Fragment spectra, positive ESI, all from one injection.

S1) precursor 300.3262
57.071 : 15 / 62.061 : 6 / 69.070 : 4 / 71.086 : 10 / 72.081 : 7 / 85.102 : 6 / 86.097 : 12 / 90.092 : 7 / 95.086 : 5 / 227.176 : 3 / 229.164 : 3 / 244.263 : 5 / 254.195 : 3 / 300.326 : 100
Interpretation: Ion C19H42NO+, likely [M+H]+ of C19H41NO; structure open. Estimated probability 0.73. tR 5.1 min.
Annotated peaks: m/z 57.071 C4H9+ | m/z 62.061 C2H8NO+ | m/z 69.070 C5H9+ | m/z 71.086 C5H11+ | m/z 72.081 C4H10N+ | m/z 85.102 C6H13+ | m/z 86.097 C5H12N+ | m/z 90.092 C4H12NO+ | m/z 95.086 C7H11+ | m/z 244.263 C15H34NO+ (loss of C4H8) | m/z 300.326 C19H42NO+ precursor

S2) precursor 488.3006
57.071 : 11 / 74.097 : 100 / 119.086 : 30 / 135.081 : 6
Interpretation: Ion formula probably C28H42NO6+. This scan alone may not settle the call. Estimated probability 0.73. tR 4.8 min.
Annotated peaks: m/z 57.071 C4H9+ | m/z 74.097 C4H12N+ | m/z 119.086 C9H11+ | m/z 135.081 C9H11O+

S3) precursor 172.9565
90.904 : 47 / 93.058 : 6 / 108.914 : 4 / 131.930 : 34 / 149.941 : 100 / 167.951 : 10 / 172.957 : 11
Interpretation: Reads as inorganic or metal-containing ion. Estimated probability 0.80. tR 4.9 min.

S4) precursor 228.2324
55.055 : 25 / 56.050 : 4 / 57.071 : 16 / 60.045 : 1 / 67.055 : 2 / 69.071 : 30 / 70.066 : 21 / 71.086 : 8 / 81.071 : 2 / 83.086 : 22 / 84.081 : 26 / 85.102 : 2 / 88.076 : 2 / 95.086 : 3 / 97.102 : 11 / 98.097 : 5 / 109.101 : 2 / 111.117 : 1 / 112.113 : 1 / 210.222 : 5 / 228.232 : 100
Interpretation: Ion C14H30NO+, likely [M+H]+ of C14H29NO; structure open. Estimated probability 0.87. tR 5.5 min.
Annotated peaks: m/z 55.055 C4H7+ (loss of C10H23NO) | m/z 56.050 C3H6N+ (loss of C11H24O) | m/z 57.071 C4H9+ (loss of C10H21NO) | m/z 60.045 C2H6NO+ (loss of C12H24) | m/z 67.055 C5H7+ (loss of C9H23NO) | m/z 69.071 C5H9+ (loss of C9H21NO) | m/z 70.066 C4H8N+ (loss of C10H22O) | m/z 71.086 C5H11+ (loss of C9H19NO) | m/z 81.071 C6H9+ (loss of C8H21NO) | m/z 83.086 C6H11+ (loss of C8H19NO) | m/z 84.081 C5H10N+ (loss of C9H20O) | m/z 85.102 C6H13+ (loss of C8H17NO) | m/z 88.076 C4H10NO+ (loss of C10H20) | m/z 95.086 C7H11+ (loss of C7H19NO) | m/z 97.102 C7H13+ (loss of C7H17NO) | m/z 98.097 C6H12N+ (loss of C8H18O) | m/z 109.101 C8H13+ (loss of C6H17NO) | m/z 111.117 C8H15+ (loss of C6H15NO) | m/z 112.113 C7H14N+ (loss of C7H16O) | m/z 210.222 C14H28N+ (loss of H2O) | m/z 228.232 C14H30NO+ precursor

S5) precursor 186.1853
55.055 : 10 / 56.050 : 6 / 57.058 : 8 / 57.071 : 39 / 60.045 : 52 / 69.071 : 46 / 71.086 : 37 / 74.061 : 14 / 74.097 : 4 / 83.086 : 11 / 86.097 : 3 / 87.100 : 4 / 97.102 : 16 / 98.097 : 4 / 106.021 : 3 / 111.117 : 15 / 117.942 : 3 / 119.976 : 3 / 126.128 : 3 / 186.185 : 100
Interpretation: Ion C11H24NO+, likely [M+H]+ of C11H23NO; structure open. Estimated probability 0.87. tR 5.0 min.
Annotated peaks: m/z 55.055 C4H7+ (loss of C7H17NO) | m/z 56.050 C3H6N+ (loss of C8H18O) | m/z 57.071 C4H9+ (loss of C7H15NO) | m/z 60.045 C2H6NO+ (loss of C9H18) | m/z 69.071 C5H9+ (loss of C6H15NO) | m/z 71.086 C5H11+ (loss of C6H13NO) | m/z 74.061 C3H8NO+ (loss of C8H16) | m/z 74.097 C4H12N+ (loss of C7H12O) | m/z 83.086 C6H11+ (loss of C5H13NO) | m/z 86.097 C5H12N+ (loss of C6H12O) | m/z 97.102 C7H13+ (loss of C4H11NO) | m/z 98.097 C6H12N+ (loss of C5H12O) | m/z 111.117 C8H15+ (loss of C3H9NO) | m/z 126.128 C8H16N+ (loss of C3H8O) | m/z 186.185 C11H24NO+ precursor

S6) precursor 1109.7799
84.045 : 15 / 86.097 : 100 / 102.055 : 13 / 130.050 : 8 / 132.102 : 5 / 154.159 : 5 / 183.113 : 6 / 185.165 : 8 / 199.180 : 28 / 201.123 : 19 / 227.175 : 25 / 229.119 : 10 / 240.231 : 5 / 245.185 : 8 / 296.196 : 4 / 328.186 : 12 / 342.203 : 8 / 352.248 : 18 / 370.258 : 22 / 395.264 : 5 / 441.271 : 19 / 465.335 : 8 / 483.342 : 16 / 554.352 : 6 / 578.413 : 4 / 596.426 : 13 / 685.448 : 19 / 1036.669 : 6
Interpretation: Ion C57H105N8O13+, likely [M+NH4]+ of C57H101N7O13; structure open. Estimated probability 0.89. tR 5.7 min.
Annotated peaks: m/z 84.045 C4H6NO+ | m/z 86.097 C5H12N+ | m/z 102.055 C4H8NO2+ | m/z 130.050 C5H8NO3+ | m/z 132.102 C6H14NO2+ | m/z 154.159 C10H20N+ | m/z 183.113 C9H15N2O2+ | m/z 185.165 C10H21N2O+ | m/z 199.180 C11H23N2O+ | m/z 201.123 C9H17N2O3+ | m/z 227.175 C12H23N2O2+ | m/z 229.119 C10H17N2O4+ | m/z 328.186 C13H24N6O4+• | m/z 342.203 C16H28N3O5+ | m/z 352.248 C20H34NO4+ | m/z 370.258 C18H34N4O4+• | m/z 395.264 C19H39O8+ | m/z 465.335 C27H41N6O+

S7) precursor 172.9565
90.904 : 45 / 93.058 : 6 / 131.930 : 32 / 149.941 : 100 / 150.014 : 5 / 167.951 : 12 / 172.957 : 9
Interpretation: Reads as inorganic or metal-containing ion. Estimated probability 0.80. tR 4.8 min.

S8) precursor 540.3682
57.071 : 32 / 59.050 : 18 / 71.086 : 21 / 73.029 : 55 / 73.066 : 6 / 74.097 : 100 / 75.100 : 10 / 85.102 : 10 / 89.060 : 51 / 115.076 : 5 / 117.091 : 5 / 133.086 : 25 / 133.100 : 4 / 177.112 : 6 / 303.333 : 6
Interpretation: Ion formula probably C33H50NO5+. The call may need more than this one scan. Estimated probability 0.62. tR 5.5 min.
Possible structures for C33H49NO5 [M+H]+ (probability): Phe-DCA, CC(CCC(=O)NC(Cc1ccccc1)C(=O)O)C1CCC2C3CCC4CC(O)CCC4(C)C3CC(O)C12C: 12% | other: 88%
Annotated peaks: m/z 57.071 C4H9+ | m/z 59.050 C3H7O+ | m/z 71.086 C5H11+ | m/z 73.029 C3H5O2+ | m/z 73.066 C4H9O+ | m/z 74.097 C4H12N+ | m/z 85.102 C6H13+ | m/z 115.076 C6H11O2+ | m/z 117.091 C6H13O2+

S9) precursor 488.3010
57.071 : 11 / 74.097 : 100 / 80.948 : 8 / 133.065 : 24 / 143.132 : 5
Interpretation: Ion formula probably C28H42NO6+. This scan alone may not settle the call. Estimated probability 0.73. tR 4.9 min.
Annotated peaks: m/z 57.071 C4H9+ | m/z 74.097 C4H12N+ | m/z 133.065 C9H9O+

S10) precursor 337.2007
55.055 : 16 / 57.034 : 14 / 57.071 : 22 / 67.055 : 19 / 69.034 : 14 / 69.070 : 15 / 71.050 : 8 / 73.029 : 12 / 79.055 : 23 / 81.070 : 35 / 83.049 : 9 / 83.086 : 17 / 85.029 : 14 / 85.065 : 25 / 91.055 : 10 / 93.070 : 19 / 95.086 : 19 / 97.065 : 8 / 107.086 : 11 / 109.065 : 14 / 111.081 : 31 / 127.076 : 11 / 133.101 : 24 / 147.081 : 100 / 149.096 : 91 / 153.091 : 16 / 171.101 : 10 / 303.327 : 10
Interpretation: Ion C19H29O5+, likely [M+H]+ of C19H28O5; structure open. Estimated probability 0.90. tR 5.5 min.
Annotated peaks: m/z 55.055 C4H7+ | m/z 57.034 C3H5O+ | m/z 57.071 C4H9+ | m/z 67.055 C5H7+ | m/z 69.034 C4H5O+ | m/z 69.070 C5H9+ | m/z 71.050 C4H7O+ | m/z 73.029 C3H5O2+ | m/z 79.055 C6H7+ | m/z 81.070 C6H9+ | m/z 83.049 C5H7O+ | m/z 83.086 C6H11+ | m/z 85.029 C4H5O2+ | m/z 85.065 C5H9O+ | m/z 91.055 C7H7+ | m/z 93.070 C7H9+ | m/z 95.086 C7H11+ | m/z 97.065 C6H9O+ | m/z 107.086 C8H11+ | m/z 109.065 C7H9O+ | m/z 111.081 C7H11O+ | m/z 127.076 C7H11O2+ | m/z 133.101 C10H13+ | m/z 147.081 C10H11O+ (loss of C9H18O4) | m/z 149.096 C10H13O+ (loss of C9H16O4) | m/z 153.091 C9H13O2+ (loss of C10H16O3)

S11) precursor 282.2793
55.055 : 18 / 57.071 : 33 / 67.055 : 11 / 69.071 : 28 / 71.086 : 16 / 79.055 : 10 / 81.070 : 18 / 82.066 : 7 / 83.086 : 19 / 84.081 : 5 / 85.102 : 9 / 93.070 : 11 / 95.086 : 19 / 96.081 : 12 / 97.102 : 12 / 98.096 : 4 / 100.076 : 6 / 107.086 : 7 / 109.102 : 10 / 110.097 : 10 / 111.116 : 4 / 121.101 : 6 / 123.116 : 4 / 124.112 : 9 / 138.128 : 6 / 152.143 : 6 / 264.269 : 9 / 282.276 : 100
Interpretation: Losses from the precursor: H2O to 264.269. Small ions: 152.143 C10H18N+, 138.128 C9H16N+, 124.112 C8H14N+, 110.097 C7H12N+, 109.102 C8H13+, 97.102 C7H13+, 96.081 C6H10N+, 95.086 C7H11+, 85.102 C6H13+, 84.081 C5H10N+, 83.086 C6H11+, 82.066 C5H8N+, 81.070 C6H9+. Commonly read as 84.081 (lysine or pipecolate immonium), though other structures fit. No formula scored well. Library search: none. tR 5.3 min.

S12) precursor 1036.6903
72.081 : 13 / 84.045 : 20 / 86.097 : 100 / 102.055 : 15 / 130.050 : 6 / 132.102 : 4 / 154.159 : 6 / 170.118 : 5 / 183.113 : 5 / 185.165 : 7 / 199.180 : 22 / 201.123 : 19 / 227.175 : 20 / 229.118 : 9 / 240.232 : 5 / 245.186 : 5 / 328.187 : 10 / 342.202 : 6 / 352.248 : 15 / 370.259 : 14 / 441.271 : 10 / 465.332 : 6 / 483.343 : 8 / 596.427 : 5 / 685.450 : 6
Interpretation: Ion C53H94N7O13+, likely [M+H]+ of C53H93N7O13; structure open. Estimated probability 1.00. tR 5.6 min.
Possible structures for C53H93N7O13 [M+H]+ (probability): Surfactin C, CC(C)CCCCCCCCCC1CC(O)=NC(CCC(=O)O)C(O)=NC(CC(C)C)C(O)=NC(CC(C)C)C(O)=NC(C(C)C)C(O)=NC(CC(=O)O)C(O)=NC(CC(C)C)C(O)=NC(CC(C)C)C(=O)O1: 30% | CCCCCCCCCCCCC1CC(=O)NC(CCC(=O)O)C(=O)NC(CC(C)C)C(=O)NC(CC(C)C)C(=O)NC(C(C)C)C(=O)NC(CC(=O)O)C(=O)NC(CC(C)C)C(=O)NC(CC(C)C)C(=O)O1: 15% | CC(C)CCCCCCCCCCC1OC(=O)C(CC(C)C)NC(=O)C(CC(C)C)NC(=O)C(CC(=O)O)NC(=O)C(C(C)C)NC(=O)C(CC(C)C)NC(=O)C(CC(C)C)NC(=O)C(CCC(=O)O)NC1=O: 7% | CCC(C)CCCCCCCCC1CC(O)=NC(CCC(=O)O)C(O)=NC(CC(C)C)C(O)=NC(CC(C)C)C(O)=NC(C(C)C)C(O)=NC(CC(=O)O)C(O)=NC(CC(C)C)C(O)=NC(CC(C)C)C(=O)O1: 6% | CCC(C)CCCCCCCCC1CC(=O)NC(CCC(=O)O)C(=O)NC(CC(C)C)C(=O)NC(CC(C)C)C(=O)NC(C(C)C)C(=O)NC(CC(=O)O)C(=O)NC(CC(C)C)C(=O)NC(C(C)CC)C(=O)O1: 5% | other: 37%
Annotated peaks: m/z 72.081 C4H10N+ | m/z 84.045 C4H6NO+ | m/z 86.097 C5H12N+ | m/z 102.055 C4H8NO2+ | m/z 130.050 C5H8NO3+ | m/z 132.102 C6H14NO2+ | m/z 154.159 C10H20N+ | m/z 170.118 C9H16NO2+ | m/z 183.113 C9H15N2O2+ | m/z 185.165 C10H21N2O+ | m/z 199.180 C11H23N2O+ | m/z 201.123 C9H17N2O3+ | m/z 227.175 C12H23N2O2+ | m/z 229.118 C10H17N2O4+ | m/z 240.232 C15H30NO+ | m/z 245.186 C12H25N2O3+ | m/z 328.187 C15H26N3O5+ | m/z 352.248 C20H34NO4+ | m/z 465.332 C26H45N2O5+ | m/z 483.343 C26H47N2O6+ | m/z 596.427 C32H58N3O7+

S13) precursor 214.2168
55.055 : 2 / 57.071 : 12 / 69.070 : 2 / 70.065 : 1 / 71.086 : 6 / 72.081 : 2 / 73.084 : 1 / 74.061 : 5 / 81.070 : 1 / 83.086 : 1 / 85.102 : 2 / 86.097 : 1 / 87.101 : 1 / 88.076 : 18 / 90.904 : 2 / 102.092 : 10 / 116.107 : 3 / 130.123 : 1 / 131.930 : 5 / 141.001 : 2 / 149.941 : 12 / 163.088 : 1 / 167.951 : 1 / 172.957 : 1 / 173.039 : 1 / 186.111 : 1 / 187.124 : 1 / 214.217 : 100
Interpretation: Ion C13H28NO+, likely [M+H]+ of C13H27NO; structure open. Estimated probability 0.82. tR 5.1 min.
Possible structures for C13H27NO [M+H]+ (probability): Tridecanamide, CCCCCCCCCCCCC(N)=O: 50% | other: 50%
Annotated peaks: m/z 55.055 C4H7+ (loss of C9H21NO) | m/z 57.071 C4H9+ (loss of C9H19NO) | m/z 69.070 C5H9+ (loss of C8H19NO) | m/z 70.065 C4H8N+ (loss of C9H20O) | m/z 71.086 C5H11+ (loss of C8H17NO) | m/z 72.081 C4H10N+ (loss of C9H18O) | m/z 74.061 C3H8NO+ (loss of C10H20) | m/z 81.070 C6H9+ (loss of C7H19NO) | m/z 83.086 C6H11+ (loss of C7H17NO) | m/z 85.102 C6H13+ (loss of C7H15NO) | m/z 86.097 C5H12N+ (loss of C8H16O) | m/z 88.076 C4H10NO+ (loss of C9H18) | m/z 102.092 C5H12NO+ (loss of C8H16) | m/z 116.107 C6H14NO+ (loss of C7H14) | m/z 130.123 C7H16NO+ (loss of C6H12) | m/z 214.217 C13H28NO+ precursor

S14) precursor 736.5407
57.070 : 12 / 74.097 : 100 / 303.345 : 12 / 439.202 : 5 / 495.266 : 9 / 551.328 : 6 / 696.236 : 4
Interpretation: Small ions: 74.097 C4H12N+, 57.070 C4H9+. No formula scored well. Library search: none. tR 5.6 min.

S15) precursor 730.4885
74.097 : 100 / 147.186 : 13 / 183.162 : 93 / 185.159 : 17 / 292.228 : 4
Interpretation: Small ions: 74.097 C4H12N+. Formula candidates: C42H68NO9+ (score 0.32, explains 62%). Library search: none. tR 5.7 min.

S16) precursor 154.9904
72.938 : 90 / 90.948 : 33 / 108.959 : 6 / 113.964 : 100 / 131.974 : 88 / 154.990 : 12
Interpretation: Reads as inorganic or metal-containing ion. Estimated probability 0.80. tR 4.9 min.

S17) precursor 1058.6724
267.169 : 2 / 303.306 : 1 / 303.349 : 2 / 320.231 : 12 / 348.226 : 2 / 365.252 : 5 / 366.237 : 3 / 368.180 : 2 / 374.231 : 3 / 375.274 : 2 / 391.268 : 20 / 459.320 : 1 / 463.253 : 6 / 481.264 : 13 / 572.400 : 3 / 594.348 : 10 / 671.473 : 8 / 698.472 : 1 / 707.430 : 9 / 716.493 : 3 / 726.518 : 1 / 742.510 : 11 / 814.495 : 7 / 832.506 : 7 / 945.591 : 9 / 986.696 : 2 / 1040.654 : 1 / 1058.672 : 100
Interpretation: Ion C53H93N7NaO13+, likely [M+Na]+ of C53H93N7O13; structure open. Estimated probability 0.99. tR 5.7 min.
Possible structures for C53H93N7O13 [M+Na]+ (probability): Surfactin C, CC(C)CCCCCCCCCC1CC(O)=NC(CCC(=O)O)C(O)=NC(CC(C)C)C(O)=NC(CC(C)C)C(O)=NC(C(C)C)C(O)=NC(CC(=O)O)C(O)=NC(CC(C)C)C(O)=NC(CC(C)C)C(=O)O1: 30% | CC(C)CCCCCCCCCCC1OC(=O)C(CC(C)C)NC(=O)C(CC(C)C)NC(=O)C(CC(=O)O)NC(=O)C(C(C)C)NC(=O)C(CC(C)C)NC(=O)C(CC(C)C)NC(=O)C(CCC(=O)O)NC1=O: 10% | CCCCCCCCCCCCC1CC(=O)NC(CCC(=O)O)C(=O)NC(CC(C)C)C(=O)NC(CC(C)C)C(=O)NC(C(C)C)C(=O)NC(CC(=O)O)C(=O)NC(CC(C)C)C(=O)NC(CC(C)C)C(=O)O1: 10% | CCC(C)CCCCCCCCC1CC(O)=NC(CCC(=O)O)C(O)=NC(CC(C)C)C(O)=NC(CC(C)C)C(O)=NC(C(C)C)C(O)=NC(CC(=O)O)C(O)=NC(CC(C)C)C(O)=NC(CC(C)C)C(=O)O1: 6% | CCC(C)CCCCCCCCC1CC(=O)NC(CCC(=O)O)C(=O)NC(CC(C)C)C(=O)NC(CC(C)C)C(=O)NC(C(C)C)C(=O)NC(CC(=O)O)C(=O)NC(CC(C)C)C(=O)NC(C(C)CC)C(=O)O1: 6% | other: 38%
Annotated peaks: m/z 267.169 C12H24N2NaO3+ | m/z 303.306 C22H39+ | m/z 320.231 C16H31N3NaO2+ | m/z 348.226 C17H31N3NaO3+ | m/z 366.237 C17H33N3NaO4+ | m/z 1058.672 C53H93N7NaO13+ precursor

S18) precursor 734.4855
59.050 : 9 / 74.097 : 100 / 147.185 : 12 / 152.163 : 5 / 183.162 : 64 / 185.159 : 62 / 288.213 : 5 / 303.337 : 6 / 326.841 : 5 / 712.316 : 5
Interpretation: [2M+NH4]+ of C21H30N2O3; best candidate, uncertain: C10:0 N-Acyl Tryptophan, CCCCCCCCCC(=O)NC(Cc1c[nH]c2ccccc12)C(=O)O. Another ion of the same compound would help confirm this. Estimated probability 0.51. tR 4.8 min.
Annotated peaks: m/z 59.050 C3H7O+ | m/z 74.097 C4H12N+

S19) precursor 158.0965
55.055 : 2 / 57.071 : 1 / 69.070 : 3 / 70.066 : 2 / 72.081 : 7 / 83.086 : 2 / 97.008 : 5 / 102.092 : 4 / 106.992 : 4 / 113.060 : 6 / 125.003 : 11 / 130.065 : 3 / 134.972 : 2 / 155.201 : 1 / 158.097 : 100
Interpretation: Losses from the precursor: C2H4 to 130.065. Small ions: 130.065 C9H8N+, 83.086 C6H11+. Commonly read as 130.065 (indole methylene), though other structures fit. No formula scored well. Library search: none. tR 4.9 min.

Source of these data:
Organism or sample type: Bacillus subtilis
Treatment: sulfadimethoxine
Data set: ChemProp2-Xenobiotic Metabolism
Accession: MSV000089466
